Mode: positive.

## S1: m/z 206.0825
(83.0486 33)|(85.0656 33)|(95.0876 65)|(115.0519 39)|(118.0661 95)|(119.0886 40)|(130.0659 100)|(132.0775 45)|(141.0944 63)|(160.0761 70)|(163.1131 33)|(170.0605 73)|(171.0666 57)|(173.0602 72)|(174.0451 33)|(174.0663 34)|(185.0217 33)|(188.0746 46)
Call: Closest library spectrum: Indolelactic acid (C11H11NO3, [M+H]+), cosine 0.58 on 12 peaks; too weak to name it. Ranked ion formulas (unconfirmed): C11H12NO3+, score 0.90. The first would be C11H11NO3 as [M+H]+. Assuming C11H12NO3+: fragments: 170.0605 C11H8NO+, 160.0761 C10H10NO+, 130.0659 C9H8N+, 118.0661 C8H8N+, 85.0656 C5H9O+, 83.0486 C5H7O+. Mass differences fit 2 H2O to 170.0605, CH2O2 to 160.0761. Retention time: 3.0 min.

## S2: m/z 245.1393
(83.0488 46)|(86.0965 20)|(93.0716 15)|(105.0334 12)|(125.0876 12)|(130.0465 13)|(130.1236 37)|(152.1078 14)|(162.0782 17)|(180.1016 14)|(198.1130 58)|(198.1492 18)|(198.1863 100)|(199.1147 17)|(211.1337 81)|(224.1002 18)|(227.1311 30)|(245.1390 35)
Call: Fragments with one fitting formula: 152.1078 C9H14NO+, 86.0965 C5H12N+. Retention time: 3.0 min.

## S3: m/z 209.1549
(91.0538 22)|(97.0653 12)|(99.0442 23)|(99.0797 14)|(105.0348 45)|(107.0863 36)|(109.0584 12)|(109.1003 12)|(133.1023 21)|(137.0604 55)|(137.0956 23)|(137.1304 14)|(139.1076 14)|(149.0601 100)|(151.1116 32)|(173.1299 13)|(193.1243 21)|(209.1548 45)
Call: Tentative composition C13H21O2+. Retention time: 3.0 min.

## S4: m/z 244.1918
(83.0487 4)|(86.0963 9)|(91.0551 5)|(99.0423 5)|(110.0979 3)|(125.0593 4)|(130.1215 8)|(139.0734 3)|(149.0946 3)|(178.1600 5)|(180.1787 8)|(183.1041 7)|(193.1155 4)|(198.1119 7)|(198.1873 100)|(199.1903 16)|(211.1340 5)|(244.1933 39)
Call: Composition C13H26NO3+; not identified further. Retention time: 3.0 min.

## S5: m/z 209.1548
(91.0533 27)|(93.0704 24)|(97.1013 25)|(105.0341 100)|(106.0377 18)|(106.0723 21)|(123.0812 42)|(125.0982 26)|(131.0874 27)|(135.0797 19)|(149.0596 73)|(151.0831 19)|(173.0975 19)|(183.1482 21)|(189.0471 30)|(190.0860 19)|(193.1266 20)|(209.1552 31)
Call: Composition C13H21O2+; not identified further. Some main peaks are unassigned, so the spectrum may be mixed. Retention time: 3.0 min.

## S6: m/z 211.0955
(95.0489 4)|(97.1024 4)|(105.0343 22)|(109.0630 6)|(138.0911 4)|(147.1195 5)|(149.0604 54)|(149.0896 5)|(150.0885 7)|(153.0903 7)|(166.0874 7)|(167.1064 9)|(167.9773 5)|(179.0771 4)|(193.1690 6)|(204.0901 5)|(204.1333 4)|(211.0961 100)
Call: Tentative composition C9H16NaO4+. A better scan would help confirm this. Retention time: 3.0 min.

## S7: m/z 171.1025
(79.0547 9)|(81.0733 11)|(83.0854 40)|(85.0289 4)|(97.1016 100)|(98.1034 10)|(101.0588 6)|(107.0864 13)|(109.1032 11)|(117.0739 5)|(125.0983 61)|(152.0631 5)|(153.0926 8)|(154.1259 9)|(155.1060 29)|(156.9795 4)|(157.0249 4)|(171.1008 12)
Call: Composition C9H15O3+; not identified further. A better scan would help confirm this. Retention time: 3.0 min.
Peak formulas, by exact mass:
- 79.0547 C6H7+
- 83.0854 C6H11+
- 97.1016 C7H13+
- 107.0864 C8H11+
- 171.1008 C9H15O3+ (precursor)

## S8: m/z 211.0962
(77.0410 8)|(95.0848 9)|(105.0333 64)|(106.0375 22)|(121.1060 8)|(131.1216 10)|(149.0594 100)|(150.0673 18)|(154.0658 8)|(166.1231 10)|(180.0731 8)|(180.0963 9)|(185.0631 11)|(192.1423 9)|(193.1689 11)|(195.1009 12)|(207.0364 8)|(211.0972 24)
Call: Unknown. Retention time: 3.1 min.

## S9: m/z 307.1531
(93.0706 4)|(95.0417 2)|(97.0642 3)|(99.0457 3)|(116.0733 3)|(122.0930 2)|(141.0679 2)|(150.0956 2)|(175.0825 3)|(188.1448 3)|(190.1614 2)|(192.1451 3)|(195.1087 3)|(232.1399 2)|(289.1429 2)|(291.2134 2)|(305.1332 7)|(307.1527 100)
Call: Mass differences fit H2O to 289.1429. Fragments with one fitting formula: 93.0706 C7H9+. Retention time: 3.1 min.

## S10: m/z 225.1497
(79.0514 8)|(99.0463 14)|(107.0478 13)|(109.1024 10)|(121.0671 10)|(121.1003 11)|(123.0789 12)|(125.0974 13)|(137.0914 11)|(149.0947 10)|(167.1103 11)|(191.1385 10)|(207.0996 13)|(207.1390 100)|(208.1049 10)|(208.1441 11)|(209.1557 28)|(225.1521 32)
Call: Composition C13H21O3+; not identified further. Retention time: 3.1 min.

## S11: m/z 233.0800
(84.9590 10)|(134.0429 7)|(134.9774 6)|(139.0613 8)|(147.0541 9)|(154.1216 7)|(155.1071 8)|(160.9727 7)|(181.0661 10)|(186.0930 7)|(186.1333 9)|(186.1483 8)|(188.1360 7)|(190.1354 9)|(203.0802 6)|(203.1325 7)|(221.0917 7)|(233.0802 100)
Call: Tentative composition C11H14NaO4+. A better scan would help confirm this. Retention time: 3.1 min.

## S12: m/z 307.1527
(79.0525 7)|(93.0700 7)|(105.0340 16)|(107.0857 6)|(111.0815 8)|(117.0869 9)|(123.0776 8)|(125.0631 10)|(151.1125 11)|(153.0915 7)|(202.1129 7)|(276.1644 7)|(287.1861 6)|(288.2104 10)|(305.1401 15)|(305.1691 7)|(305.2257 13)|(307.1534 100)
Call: Tentative composition C15H24NaO5+. Retention time: 3.1 min.

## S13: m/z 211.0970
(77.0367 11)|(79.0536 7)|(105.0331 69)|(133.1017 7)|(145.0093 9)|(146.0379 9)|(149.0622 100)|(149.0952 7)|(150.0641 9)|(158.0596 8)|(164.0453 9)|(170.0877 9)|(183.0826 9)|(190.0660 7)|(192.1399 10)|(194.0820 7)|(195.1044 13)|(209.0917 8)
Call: Composition C11H15O4+; not identified further. A better scan would help confirm this. Some main peaks are unassigned, so the spectrum may be mixed. Retention time: 3.1 min.

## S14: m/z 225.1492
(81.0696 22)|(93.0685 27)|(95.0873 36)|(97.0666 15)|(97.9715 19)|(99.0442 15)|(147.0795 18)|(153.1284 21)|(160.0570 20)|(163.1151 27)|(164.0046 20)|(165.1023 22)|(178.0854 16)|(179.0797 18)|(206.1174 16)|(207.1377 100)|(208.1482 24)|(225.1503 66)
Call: Composition C13H21O3+; not identified further. Retention time: 3.1 min.

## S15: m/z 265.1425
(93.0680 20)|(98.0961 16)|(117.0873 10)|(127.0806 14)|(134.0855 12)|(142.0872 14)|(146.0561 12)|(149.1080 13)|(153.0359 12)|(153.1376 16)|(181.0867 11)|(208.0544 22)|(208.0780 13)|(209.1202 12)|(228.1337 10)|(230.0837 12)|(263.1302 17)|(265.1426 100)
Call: Tentative composition C13H22NaO4+. Another ion of the same compound would help confirm this. Retention time: 3.1 min.

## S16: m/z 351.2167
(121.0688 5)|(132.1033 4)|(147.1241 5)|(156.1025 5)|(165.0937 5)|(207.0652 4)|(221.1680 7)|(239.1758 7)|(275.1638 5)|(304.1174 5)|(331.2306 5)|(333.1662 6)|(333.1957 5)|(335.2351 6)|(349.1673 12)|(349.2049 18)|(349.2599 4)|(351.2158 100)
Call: Tentative composition C18H32NaO5+. A better scan would help confirm this. Retention time: 3.1 min.

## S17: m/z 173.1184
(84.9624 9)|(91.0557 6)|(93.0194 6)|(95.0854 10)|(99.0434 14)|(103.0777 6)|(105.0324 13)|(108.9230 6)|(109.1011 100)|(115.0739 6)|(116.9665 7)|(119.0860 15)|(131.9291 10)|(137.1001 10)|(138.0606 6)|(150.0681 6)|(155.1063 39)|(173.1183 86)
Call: Tentative composition C9H17O3+. Retention time: 3.2 min.
Candidates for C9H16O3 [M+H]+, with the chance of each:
- Hexacyclonate, O=C(O)CC1(CO)CCCCC1 0.07
- 5-(hydroxymethyl)-3-methyl-3-propyloxolan-2-one, CCCC1(C)CC(CO)OC1=O 0.04
- 5-hydroxy-2,6-dimethylhept-2-enoic acid, CC(=CCC(O)C(C)C)C(=O)O 0.04
- none of these 0.85
Peak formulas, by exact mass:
- 95.0854 C7H11+
- 99.0434 C5H7O2+
- 109.1011 C8H13+
- 119.0860 C9H11+
- 155.1063 C9H15O2+
- 173.1183 C9H17O3+ (precursor)

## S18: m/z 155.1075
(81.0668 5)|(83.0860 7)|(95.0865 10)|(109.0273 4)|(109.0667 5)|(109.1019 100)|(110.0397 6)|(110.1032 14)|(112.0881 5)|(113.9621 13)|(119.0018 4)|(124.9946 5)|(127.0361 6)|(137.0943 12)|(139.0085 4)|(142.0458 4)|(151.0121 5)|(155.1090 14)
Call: Ion C9H15O2+, likely [M+H]+ of C9H14O2; structure open. Retention time: 3.2 min.
Peak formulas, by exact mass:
- 83.0860 C6H11+
- 95.0865 C7H11+
- 109.1019 C8H13+
- 155.1090 C9H15O2+ (precursor)

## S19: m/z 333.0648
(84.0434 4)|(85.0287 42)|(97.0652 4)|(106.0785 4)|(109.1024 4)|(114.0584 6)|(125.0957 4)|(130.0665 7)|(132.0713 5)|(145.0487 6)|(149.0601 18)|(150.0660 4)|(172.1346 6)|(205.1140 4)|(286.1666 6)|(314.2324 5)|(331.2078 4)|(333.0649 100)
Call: Tentatively Sulfadimethoxine, COc1cc(NS(=O)(=O)c2ccc(N)cc2)nc(OC)n1 (C12H14N4O4S, [M+Na]+). Likely class: Benzene and substituted derivatives. Another ion of the same compound would help confirm this. Retention time: 3.2 min.
Peak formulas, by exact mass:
- 85.0287 C4H5O2+
- 97.0652 C6H9O+
- 106.0785 C8H10+•
- 109.1024 C8H13+
- 125.0957 C8H13O+
- 130.0665 C9H8N+
- 145.0487 C5H6N4Na+
- 149.0601 C9H9O2+
- 333.0649 C12H14N4NaO4S+ (precursor)

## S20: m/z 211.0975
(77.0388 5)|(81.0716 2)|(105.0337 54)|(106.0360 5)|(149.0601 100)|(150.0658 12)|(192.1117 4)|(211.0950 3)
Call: Tentatively 2-(2-Hydroxyethoxy)ethyl benzoate, O=C(OCCOCCO)c1ccccc1 (C11H14O4, [M+H]+). Likely class: Benzene and substituted derivatives. A better scan would help confirm this. Retention time: 3.2 min.
Candidates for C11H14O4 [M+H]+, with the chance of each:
- 2-(2-Hydroxyethoxy)ethyl benzoate, O=C(OCCOCCO)c1ccccc1 0.60
- none of these 0.40
Peak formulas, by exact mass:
- 77.0388 C6H5+
- 105.0337 C7H5O+
- 149.0601 C9H9O2+
- 211.0950 C11H15O4+ (precursor)

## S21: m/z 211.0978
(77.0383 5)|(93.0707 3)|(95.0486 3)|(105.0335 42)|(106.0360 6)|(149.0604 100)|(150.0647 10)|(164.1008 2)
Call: Tentatively 2-(2-Hydroxyethoxy)ethyl benzoate, O=C(OCCOCCO)c1ccccc1 (C11H14O4, [M+H]+). Likely class: Benzene and substituted derivatives. A better scan would help confirm this. Retention time: 3.2 min.
Candidates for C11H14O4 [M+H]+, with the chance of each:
- 2-(2-Hydroxyethoxy)ethyl benzoate, O=C(OCCOCCO)c1ccccc1 0.59
- none of these 0.41
Peak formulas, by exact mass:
- 77.0383 C6H5+
- 105.0335 C7H5O+
- 149.0604 C9H9O2+

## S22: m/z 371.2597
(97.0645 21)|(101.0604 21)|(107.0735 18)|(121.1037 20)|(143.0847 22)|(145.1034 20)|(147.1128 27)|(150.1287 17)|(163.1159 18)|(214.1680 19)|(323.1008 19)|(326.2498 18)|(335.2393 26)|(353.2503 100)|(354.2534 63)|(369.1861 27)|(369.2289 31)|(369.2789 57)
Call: Composition C24H35O3+; not identified further. Some main peaks are unassigned, so the spectrum may be mixed. Retention time: 3.2 min.

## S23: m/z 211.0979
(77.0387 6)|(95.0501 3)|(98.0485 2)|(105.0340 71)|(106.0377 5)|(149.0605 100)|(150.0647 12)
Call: Likely 2-(2-Hydroxyethoxy)ethyl benzoate, O=C(OCCOCCO)c1ccccc1 (C11H14O4, [M+H]+). Likely class: Benzene and substituted derivatives. Retention time: 3.2 min.
Candidates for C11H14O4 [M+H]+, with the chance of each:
- 2-(2-Hydroxyethoxy)ethyl benzoate, O=C(OCCOCCO)c1ccccc1 0.75
- none of these 0.25
Peak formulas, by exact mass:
- 77.0387 C6H5+ phenyl
- 105.0340 C7H5O+ benzoyl
- 149.0605 C9H9O2+ (*CCOC(=O)c1ccccc1)

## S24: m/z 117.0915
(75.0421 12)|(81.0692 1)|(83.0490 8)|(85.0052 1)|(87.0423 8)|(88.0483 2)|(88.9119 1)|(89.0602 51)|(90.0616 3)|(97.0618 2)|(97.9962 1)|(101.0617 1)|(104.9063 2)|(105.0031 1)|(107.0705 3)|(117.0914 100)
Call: Ion C6H13O2+, likely [M+H]+ of C6H12O2; structure open. A better scan would help confirm this. Retention time: 3.3 min.
Candidates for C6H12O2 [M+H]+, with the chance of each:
- Methyl pentanoate, CCCCC(=O)OC 0.43
- Butyl acetate, CCCCOC(C)=O 0.13
- 3-methyl-3-propyldioxetane, CCCC1(C)COO1 0.04
- none of these 0.40
Peak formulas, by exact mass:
- 83.0490 C5H7O+
- 89.0602 C4H9O2+
- 117.0914 C6H13O2+ (precursor)

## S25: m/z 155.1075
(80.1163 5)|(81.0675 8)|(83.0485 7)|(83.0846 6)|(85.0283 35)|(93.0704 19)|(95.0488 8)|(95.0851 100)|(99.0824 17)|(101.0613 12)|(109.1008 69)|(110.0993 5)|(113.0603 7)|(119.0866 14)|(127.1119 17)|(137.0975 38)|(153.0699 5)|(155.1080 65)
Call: Ion C9H15O2+, likely [M+H]+ of C9H14O2; structure open. Likely class: Lactones. A better scan would help confirm this. Retention time: 3.3 min.
Candidates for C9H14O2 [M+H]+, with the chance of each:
- Octahydrocoumarin, trans-(-)-, O=C1CCC2CCCCC2O1 0.30
- 5-pent-1-enyloxolan-2-one, CCCC=CC1CCC(=O)O1 0.16
- 5-(3-methylbut-1-enyl)oxolan-2-one, CC(C)C=CC1CCC(=O)O1 0.04
- 5-(2,2-dimethylcyclopropyl)oxolan-2-one, CC1(C)CC1C1CCC(=O)O1 0.03
- none of these 0.47
Peak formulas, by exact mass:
- 83.0485 C5H7O+
- 85.0283 C4H5O2+
- 93.0704 C7H9+
- 95.0488 C6H7O+
- 95.0851 C7H11+
- 109.1008 C8H13+
- 113.0603 C6H9O2+
- 119.0866 C9H11+
- 127.1119 C8H15O+
- 137.0975 C9H13O+
- 155.1080 C9H15O2+ (precursor)

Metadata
Sample origin: Homo sapiens
MS platform: maXis
Study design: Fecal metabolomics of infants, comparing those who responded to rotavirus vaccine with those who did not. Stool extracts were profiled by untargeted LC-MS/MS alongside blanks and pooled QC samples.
Material: stool
Treatment: antibiotic use: <1 month
Extract: 90% ethanol
Clinical group: rotavirus vaccine responder
Cesarean delivery: No
Data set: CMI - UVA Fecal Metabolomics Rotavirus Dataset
Keywords: CMI, GNPS, Fecal, Metabolomics
